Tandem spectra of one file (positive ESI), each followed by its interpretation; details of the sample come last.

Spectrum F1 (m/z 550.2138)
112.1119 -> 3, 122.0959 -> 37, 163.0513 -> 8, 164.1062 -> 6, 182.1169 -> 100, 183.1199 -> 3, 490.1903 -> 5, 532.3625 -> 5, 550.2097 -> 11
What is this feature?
Small ions: 164.1062 C10H14NO+, 122.0959 C8H12N+. It comes off at 403 s.

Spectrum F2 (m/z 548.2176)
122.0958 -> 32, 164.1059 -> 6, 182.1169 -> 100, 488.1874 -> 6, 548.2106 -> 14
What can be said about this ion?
Small ions: 164.1059 C10H14NO+, 122.0958 C8H12N+. Formula candidates: C20H38NO16+, score 0.45; C24H40NO9P2+, score 0.30; C33H30N3O5+, score 0.23. It comes off at 401 s.

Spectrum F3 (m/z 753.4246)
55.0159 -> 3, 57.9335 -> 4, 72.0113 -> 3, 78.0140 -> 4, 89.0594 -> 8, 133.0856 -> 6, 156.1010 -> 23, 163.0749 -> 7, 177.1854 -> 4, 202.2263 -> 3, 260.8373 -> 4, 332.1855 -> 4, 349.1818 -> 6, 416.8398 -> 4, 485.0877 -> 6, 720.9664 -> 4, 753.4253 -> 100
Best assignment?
Ion formula C34H66NaO16+; adduct and structure open. This ion alone may not settle the call. It comes off at 402 s.

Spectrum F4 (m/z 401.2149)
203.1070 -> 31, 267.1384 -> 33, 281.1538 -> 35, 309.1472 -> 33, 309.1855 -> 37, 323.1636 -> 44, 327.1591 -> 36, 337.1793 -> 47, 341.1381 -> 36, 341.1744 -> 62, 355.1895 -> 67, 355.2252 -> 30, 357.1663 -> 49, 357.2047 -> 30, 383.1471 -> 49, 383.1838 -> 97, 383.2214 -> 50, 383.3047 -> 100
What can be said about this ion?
Likely metal adduct ion. (p = 0.55). It comes off at 408 s.

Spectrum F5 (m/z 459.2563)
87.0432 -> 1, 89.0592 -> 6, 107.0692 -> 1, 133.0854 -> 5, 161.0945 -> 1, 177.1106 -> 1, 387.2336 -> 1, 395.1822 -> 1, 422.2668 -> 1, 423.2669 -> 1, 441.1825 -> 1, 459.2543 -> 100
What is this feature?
Small ions: 133.0854 C6H13O3+, 89.0592 C4H9O2+. It comes off at 405 s.

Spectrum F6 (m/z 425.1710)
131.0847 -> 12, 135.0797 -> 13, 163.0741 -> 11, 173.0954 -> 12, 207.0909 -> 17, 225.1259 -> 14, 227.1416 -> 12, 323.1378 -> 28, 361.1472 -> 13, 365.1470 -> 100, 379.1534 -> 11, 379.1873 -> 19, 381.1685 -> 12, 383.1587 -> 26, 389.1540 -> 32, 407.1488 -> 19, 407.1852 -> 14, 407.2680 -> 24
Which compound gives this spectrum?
Best ion formula, uncertain: C23H25N2O6+. (p = 0.63). It comes off at 409 s.
Peak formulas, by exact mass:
  383.1587 = C21H23N2O5+ loss of C2H2O
  365.1470 = C21H21N2O4+ loss of C2H4O2
  323.1378 = C19H19N2O3+ loss of C4H6O3
  227.1416 = C16H19O+ loss of C7H6N2O5
  225.1259 = C16H17O+
  207.0909 = C14H11N2+
  173.0954 = C12H13O+
  163.0741 = C10H11O2+
  135.0797 = C9H11O+
  131.0847 = C10H11+

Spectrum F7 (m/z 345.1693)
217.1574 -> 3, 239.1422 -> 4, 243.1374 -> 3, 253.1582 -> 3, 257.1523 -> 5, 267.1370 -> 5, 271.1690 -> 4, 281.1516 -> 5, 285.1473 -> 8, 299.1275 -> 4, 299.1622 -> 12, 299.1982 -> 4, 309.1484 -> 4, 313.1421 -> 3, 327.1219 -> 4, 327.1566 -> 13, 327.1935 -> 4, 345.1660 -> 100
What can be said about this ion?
Neutral losses: H2O to 327.1566, CH2O2 to 299.1622, C2H4O2 to 285.1473, CH2O2 + H2O to 281.1516. It comes off at 400 s.

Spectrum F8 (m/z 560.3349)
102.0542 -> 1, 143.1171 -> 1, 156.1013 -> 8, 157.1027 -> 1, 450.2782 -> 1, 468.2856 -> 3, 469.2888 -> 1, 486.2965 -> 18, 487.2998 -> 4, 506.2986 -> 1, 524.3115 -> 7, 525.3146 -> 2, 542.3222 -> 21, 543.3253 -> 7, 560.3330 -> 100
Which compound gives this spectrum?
Neutral losses: H2O to 542.3222, 2 H2O to 524.3115. Small ions: 156.1013 C8H14NO2+. It comes off at 403 s.

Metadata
Source given for the study: environmental samples
MS platform: LTQ Orbitrap Elite
Study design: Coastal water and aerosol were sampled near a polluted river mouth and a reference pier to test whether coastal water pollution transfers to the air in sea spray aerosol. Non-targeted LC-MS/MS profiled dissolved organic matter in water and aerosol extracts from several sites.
Latitude and longitude as deposited: 32.54 N, 117.13 W
Site: Border Field
Setting: surf zone
Method: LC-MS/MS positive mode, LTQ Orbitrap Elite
Extract: PPL solid-phase extraction
Material: seawater or river water
Study: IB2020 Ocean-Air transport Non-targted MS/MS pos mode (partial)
